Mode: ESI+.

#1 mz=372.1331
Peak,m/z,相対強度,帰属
1,58.9623,499,
2,105.0311,435,
3,115.9587,671,
4,126.9950,462,
5,129.1015,644,C6H13N2O+
6,139.1080,553,
7,157.1156,571,
8,178.1010,481,
9,179.0033,481,
10,181.0772,1151,C9H10FN2O+ (loss of C11H7F2N)
11,182.0802,889,
12,185.1296,453,
13,186.1484,462,
14,209.0705,6348,C13H9N2O+ (loss of C7H8F3N)
15,210.0786,7661,C13H10N2O+•
16,211.0625,898,
17,211.0861,10000,C13H11N2O+ (loss of C7H6F3N)
18,212.0901,1106,
19,213.0971,1052,
20,261.1621,852,
21,267.0982,662,
22,272.9388,671,
23,280.9802,435,
24,288.9090,716,
25,313.9494,435,
26,338.9746,508,
27,339.0031,662,
28,372.1318,6167,precursor
ID: [M+H]+ of C20H16F3N3O; best candidate, uncertain: O=C(Nc1cccc(C(F)(F)F)c1)c1ccccc1NCc1ccncc1. This scan alone may not settle the call. Eluted at 3.8 min.
Possible structures for C20H16F3N3O [M+H]+ (probability): O=C(Nc1cccc(C(F)(F)F)c1)c1ccccc1NCc1ccncc1 (0.60) | something else (0.40)

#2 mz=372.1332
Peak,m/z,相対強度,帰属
1,89.0594,258,
2,94.0069,269,
3,121.0276,275,
4,135.0453,258,
5,171.0598,258,
6,182.0838,836,
7,194.1280,280,
8,197.0728,704,
9,203.0733,308,
10,208.1252,242,
11,209.0661,291,
12,210.0789,4897,C13H10N2O+•
13,211.0865,10000,C13H11N2O+ (loss of C7H6F3N)
14,212.0899,1346,
15,239.0362,297,
16,249.0876,242,
17,249.1624,269,
18,251.0423,286,
19,253.0994,390,
20,260.9945,258,
21,272.9379,247,
22,301.1209,275,
23,322.9514,264,
24,353.2524,324,
25,354.1905,335,
26,357.1154,335,
27,358.1123,302,
28,372.1309,4756,precursor
ID: Best ion formula, uncertain: C20H17F3N3O+. This scan alone may not settle the call. Eluted at 3.9 min.
Possible structures for C20H16F3N3O [M+H]+ (probability): O=C(Nc1cccc(C(F)(F)F)c1)c1ccccc1NCc1ccncc1 (0.29) | something else (0.71)

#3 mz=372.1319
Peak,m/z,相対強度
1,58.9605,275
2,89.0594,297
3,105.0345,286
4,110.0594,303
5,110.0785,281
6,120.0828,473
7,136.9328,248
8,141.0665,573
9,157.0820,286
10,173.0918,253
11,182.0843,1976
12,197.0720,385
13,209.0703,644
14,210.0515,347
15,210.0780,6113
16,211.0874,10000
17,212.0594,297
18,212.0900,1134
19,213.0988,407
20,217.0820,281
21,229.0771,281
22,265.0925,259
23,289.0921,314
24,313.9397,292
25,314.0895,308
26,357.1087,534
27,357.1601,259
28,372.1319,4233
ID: Best ion formula, uncertain: C20H17F3N3O+. This scan alone may not settle the call. Eluted at 3.9 min.

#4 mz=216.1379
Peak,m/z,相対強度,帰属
1,114.9460,200,
2,130.0651,486,C9H8N+ (loss of C5H10O)
3,142.9534,343,
4,159.0676,9443,C10H9NO+•
5,160.0716,1108,
6,172.0759,801,C11H10NO+ (loss of C3H8)
7,173.0821,440,
8,216.1380,10000,precursor
ID: [M+H]+ of C14H17NO; best candidate, uncertain: Pseudane V, CCCCCc1cc(=O)c2ccccc2[nH]1. Likely class: Quinolines and derivatives. This scan alone may not settle the call. Eluted at 4.4 min.
Possible structures for C14H17NO [M+H]+ (probability): Pseudane V, CCCCCc1cc(=O)c2ccccc2[nH]1 (0.55) | 2-isopentylquinoline-4-one, CC(C)CCc1cc(=O)c2ccccc2[nH]1 (0.07) | something else (0.38)

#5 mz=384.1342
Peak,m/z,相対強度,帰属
1,196.0618,226,
2,211.0862,5908,C13H11N2O+ (loss of C10H7NO2)
3,212.0879,486,
4,221.0709,537,C14H9N2O+ (loss of C9H9NO2)
5,223.0865,10000,C14H11N2O+ (loss of C9H7NO2)
6,224.0900,1385,
7,366.1224,1771,C23H16N3O2+ (loss of H2O)
8,367.1262,572,
9,384.1337,1648,precursor
ID: Best ion formula, uncertain: C23H18N3O3+. This scan alone may not settle the call. Eluted at 3.8 min.

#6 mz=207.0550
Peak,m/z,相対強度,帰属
1,46.0356,473,
2,104.9937,836,
3,118.0649,418,
4,119.0592,506,
5,126.0316,440,
6,128.0490,473,
7,129.0521,506,
8,130.0646,462,
9,146.0194,1442,
10,146.0593,484,
11,152.0499,1001,C11H6N+ (loss of C2HNO)
12,153.0492,616,
13,179.0594,10000,C12H7N2+ (loss of CO)
14,180.0649,1188,
15,207.0534,1111,precursor
ID: [M+H-H2O]+ of C13H8N2O2; best candidate, uncertain: phenazine-1-carboxylic acid, O=C(O)c1cccc2nc3ccccc3nc12. Likely class: Diazanaphthalenes. This scan alone may not settle the call. Eluted at 4.4 min.
Possible structures for C13H8N2O2 [M+H-H2O]+ (probability): phenazine-1-carboxylic acid, O=C(O)c1cccc2nc3ccccc3nc12 (0.63) | phenazin-1-yl formate, O=COc1cccc2nc3ccccc3nc12 (0.09) | something else (0.28)

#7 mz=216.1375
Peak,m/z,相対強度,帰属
1,72.9367,212,
2,98.9762,362,
3,103.0527,335,
4,111.9887,327,
5,114.9482,1169,
6,116.9270,216,
7,119.0353,181,
8,131.9558,454,
9,131.9736,278,
10,132.9586,1390,
11,142.9540,1509,
12,144.0720,199,
13,150.9706,424,
14,151.9937,296,
15,155.9811,207,
16,156.0698,221,
17,156.1757,221,
18,158.0089,181,
19,158.0645,181,
20,158.9800,234,
21,159.0675,8057,C10H9NO+•
22,160.0723,1350,
23,172.0765,1227,
24,173.0809,424,
25,186.1055,229,
26,200.0590,437,
27,201.0700,225,
28,216.1384,10000,precursor
ID: [M+H]+ of C14H17NO; best candidate, uncertain: Pseudane V, CCCCCc1cc(=O)c2ccccc2[nH]1. Likely class: Quinolines and derivatives. This scan alone may not settle the call. Eluted at 4.3 min.
Possible structures for C14H17NO [M+H]+ (probability): Pseudane V, CCCCCc1cc(=O)c2ccccc2[nH]1 (0.55) | 2-isopentylquinoline-4-one, CC(C)CCc1cc(=O)c2ccccc2[nH]1 (0.07) | something else (0.38)

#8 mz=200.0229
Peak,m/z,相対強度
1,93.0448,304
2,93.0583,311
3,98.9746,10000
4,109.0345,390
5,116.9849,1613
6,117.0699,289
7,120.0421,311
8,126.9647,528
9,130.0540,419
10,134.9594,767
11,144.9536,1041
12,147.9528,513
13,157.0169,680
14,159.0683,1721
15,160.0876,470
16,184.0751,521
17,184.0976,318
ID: Reads as inorganic or metal-containing ion. Eluted at 3.7 min.

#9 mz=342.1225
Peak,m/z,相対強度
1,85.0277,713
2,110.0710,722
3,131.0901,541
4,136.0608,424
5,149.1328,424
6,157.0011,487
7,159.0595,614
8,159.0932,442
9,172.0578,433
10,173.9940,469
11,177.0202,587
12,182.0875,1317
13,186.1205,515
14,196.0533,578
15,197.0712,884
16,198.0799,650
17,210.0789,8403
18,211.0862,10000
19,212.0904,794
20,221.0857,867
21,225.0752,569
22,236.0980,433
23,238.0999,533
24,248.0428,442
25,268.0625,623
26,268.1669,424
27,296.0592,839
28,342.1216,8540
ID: Low-mass fragments fit 110.0710 C5H8N3+, 85.0277 C4H5O2+. Ranked ion formulas (unconfirmed): C13H20N5O4S+ (score 0.17, explains 78%). Eluted at 4.2 min.

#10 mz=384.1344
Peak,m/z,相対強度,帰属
1,174.0541,236,
2,211.0859,4780,C13H11N2O+ (loss of C10H7NO2)
3,212.0897,939,
4,221.0719,252,
5,223.0861,10000,C14H11N2O+ (loss of C9H7NO2)
6,224.0899,1555,
7,351.0993,222,
8,366.1232,1558,C23H16N3O2+ (loss of H2O)
9,367.1282,540,
10,384.1339,1356,precursor
ID: Best ion formula, uncertain: C23H18N3O3+. This scan alone may not settle the call. Eluted at 3.8 min.

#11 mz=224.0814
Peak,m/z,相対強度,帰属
1,120.0826,318,
2,125.0227,211,
3,142.0329,215,
4,152.0470,254,
5,153.0456,306,
6,179.0596,10000,C12H7N2+ (loss of CH3NO)
7,180.0612,1176,
8,182.0802,298,
9,197.0695,230,
10,207.0550,4705,C13H7N2O+ (loss of NH3)
11,208.0570,1320,
ID: [M+H]+ of C13H9N3O, probably phenazine-1-carboxamide, NC(=O)c1cccc2nc3ccccc3nc12. Likely class: Diazanaphthalenes. This scan alone may not settle the call. Eluted at 3.8 min.
Possible structures for C13H9N3O [M+H]+ (probability): phenazine-1-carboxamide, NC(=O)c1cccc2nc3ccccc3nc12 (0.73) | something else (0.27)

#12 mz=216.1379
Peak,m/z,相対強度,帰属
1,71.9586,398,
2,72.9355,511,
3,98.9751,843,
4,112.0855,464,
5,114.9489,1335,
6,121.9874,445,
7,130.0658,938,C9H8N+ (loss of C5H10O)
8,131.9497,616,
9,132.9576,3020,
10,133.9308,663,
11,133.9684,568,
12,142.0251,521,
13,142.9541,3247,
14,145.0792,483,
15,155.9752,417,
16,158.0555,549,
17,158.9364,474,
18,159.0683,10000,C10H9NO+•
19,160.0730,1401,
20,168.9702,426,
21,172.0744,1525,C11H10NO+ (loss of C3H8)
22,173.0847,795,
23,174.0867,710,
24,184.0770,445,
25,187.1220,625,
26,200.0587,1467,
27,200.1045,426,
28,216.1384,8760,precursor
ID: C14H18NO+; most likely C14H17NO as [M+H]+. No structure assigned. This scan alone may not settle the call. Eluted at 4.3 min.
Possible structures for C14H17NO [M+H]+ (probability): Pseudane V, CCCCCc1cc(=O)c2ccccc2[nH]1 (0.40) | 2-isopentylquinoline-4-one, CC(C)CCc1cc(=O)c2ccccc2[nH]1 (0.07) | something else (0.53)

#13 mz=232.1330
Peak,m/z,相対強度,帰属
1,116.0479,350,
2,130.0660,631,
3,144.0449,978,C9H6NO+ (loss of C5H12O)
4,158.0604,968,C10H8NO+ (loss of C4H10O)
5,159.0680,10000,C10H9NO+•
6,160.0704,1190,
7,162.0537,1638,C9H8NO2+ (loss of C5H10)
8,172.0760,1957,C11H10NO+ (loss of C3H8O)
9,173.0834,610,
10,175.0613,743,
11,176.0699,219,
12,186.0912,2903,C12H12NO+ (loss of C2H6O)
13,187.0945,308,
14,232.1330,6343,precursor
ID: [M+H]+ of C14H17NO2; best candidate, uncertain: 1-hydroxy-2-pentylquinolin-4-one, CCCCCc1cc(=O)c2ccccc2n1O. Likely class: Quinolines and derivatives. Eluted at 4.5 min.
Possible structures for C14H17NO2 [M+H]+ (probability): 1-hydroxy-2-pentylquinolin-4-one, CCCCCc1cc(=O)c2ccccc2n1O (0.59) | something else (0.41)

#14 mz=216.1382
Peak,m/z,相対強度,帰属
1,98.9758,697,
2,114.9493,616,
3,130.0639,235,
4,132.9576,952,
5,142.9550,543,
6,146.0592,241,
7,158.0619,215,
8,159.0676,8887,C10H9NO+•
9,160.0732,952,
10,161.0794,226,
11,172.0746,1115,C11H10NO+ (loss of C3H8)
12,185.0777,366,
13,186.0795,192,
14,191.9703,229,
15,200.0590,241,
16,216.1378,10000,precursor
ID: [M+H]+ of C14H17NO; best candidate, uncertain: Pseudane V, CCCCCc1cc(=O)c2ccccc2[nH]1. Likely class: Quinolines and derivatives. Eluted at 4.3 min.
Possible structures for C14H17NO [M+H]+ (probability): Pseudane V, CCCCCc1cc(=O)c2ccccc2[nH]1 (0.58) | 2-isopentylquinoline-4-one, CC(C)CCc1cc(=O)c2ccccc2[nH]1 (0.08) | something else (0.34)

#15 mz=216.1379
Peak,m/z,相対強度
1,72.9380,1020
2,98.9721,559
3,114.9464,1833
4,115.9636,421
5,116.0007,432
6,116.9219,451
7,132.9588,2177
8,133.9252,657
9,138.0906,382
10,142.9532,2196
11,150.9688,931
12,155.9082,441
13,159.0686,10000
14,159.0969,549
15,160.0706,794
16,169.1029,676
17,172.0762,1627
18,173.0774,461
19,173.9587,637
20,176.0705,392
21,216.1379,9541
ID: Ion formula C14H18NO+; adduct and structure open. This scan alone may not settle the call. Eluted at 4.2 min.

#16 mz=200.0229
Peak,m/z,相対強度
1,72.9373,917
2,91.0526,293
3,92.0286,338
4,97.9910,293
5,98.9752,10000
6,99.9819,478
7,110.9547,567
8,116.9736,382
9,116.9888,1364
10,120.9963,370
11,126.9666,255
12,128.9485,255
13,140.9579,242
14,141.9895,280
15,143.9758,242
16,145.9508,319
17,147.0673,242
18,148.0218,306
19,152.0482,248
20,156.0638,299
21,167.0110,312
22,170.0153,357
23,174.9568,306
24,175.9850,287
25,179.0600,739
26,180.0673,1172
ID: Reads as inorganic or metal-containing ion. Eluted at 4.4 min.

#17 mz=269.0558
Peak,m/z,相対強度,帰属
1,153.0482,266,
2,178.0497,213,
3,179.0598,10000,C12H7N2+ (loss of C2H2O4)
4,180.0637,865,
5,194.0468,326,
6,206.0514,295,
7,207.0538,397,
8,211.0498,211,
9,223.0501,1670,C13H7N2O2+ (loss of CH2O2)
10,251.0450,5732,
11,252.0483,784,
12,269.0580,298,precursor
ID: [M+H]+ of C14H8N2O4, probably Phenazine-1,6-dicarboxylic acid, O=C(O)c1cccc2nc3c(C(=O)O)cccc3nc12. Likely class: Diazanaphthalenes. Eluted at 3.8 min.
Possible structures for C14H8N2O4 [M+H]+ (probability): Phenazine-1,6-dicarboxylic acid, O=C(O)c1cccc2nc3c(C(=O)O)cccc3nc12 (0.79) | something else (0.21)

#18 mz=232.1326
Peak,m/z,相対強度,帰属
1,77.0414,244,
2,80.0481,235,
3,97.0630,212,
4,106.0691,221,
5,116.0512,645,
6,120.0439,756,C7H6NO+ (loss of C7H12O)
7,130.0643,465,C9H8N+ (loss of C5H10O2)
8,131.0865,226,
9,134.0597,235,
10,143.0515,217,
11,144.0460,1327,
12,145.0484,452,
13,149.9145,217,
14,158.0597,1534,C10H8NO+ (loss of C4H10O)
15,159.0676,10000,C10H9NO+•
16,160.0737,788,
17,162.0547,3914,C9H8NO2+ (loss of C5H10)
18,169.0150,249,
19,172.0743,3162,
20,173.0830,1576,C11H11NO+•
21,175.0638,594,
22,176.0679,341,
23,184.0793,433,
24,186.0905,3779,C12H12NO+ (loss of C2H6O)
25,187.0945,479,
26,189.0227,217,
27,197.0741,226,
28,232.1325,9531,precursor
ID: [M+H]+ of C14H17NO2; best candidate, uncertain: 1-hydroxy-2-pentylquinolin-4-one, CCCCCc1cc(=O)c2ccccc2n1O. Likely class: Quinolines and derivatives. Eluted at 4.4 min.
Possible structures for C14H17NO2 [M+H]+ (probability): 1-hydroxy-2-pentylquinolin-4-one, CCCCCc1cc(=O)c2ccccc2n1O (0.58) | something else (0.42)

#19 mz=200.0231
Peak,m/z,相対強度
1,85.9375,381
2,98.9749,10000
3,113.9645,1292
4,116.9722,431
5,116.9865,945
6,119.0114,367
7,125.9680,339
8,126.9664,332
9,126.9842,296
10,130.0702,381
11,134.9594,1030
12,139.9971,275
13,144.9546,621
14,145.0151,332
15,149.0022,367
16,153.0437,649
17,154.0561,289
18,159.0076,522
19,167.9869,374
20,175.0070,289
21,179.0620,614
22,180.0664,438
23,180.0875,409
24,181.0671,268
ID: Reads as inorganic or metal-containing ion. Eluted at 4.4 min.

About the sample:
Sample origin: Pseudomonas aeruginosa
Instrument: impact
Porcine gastric mucin % w/v: 1
Medium: ASMDM artificial sputum medium
Time: 72 h
Strain: PAO1
Setting: static 24-well plate, 37 C
Data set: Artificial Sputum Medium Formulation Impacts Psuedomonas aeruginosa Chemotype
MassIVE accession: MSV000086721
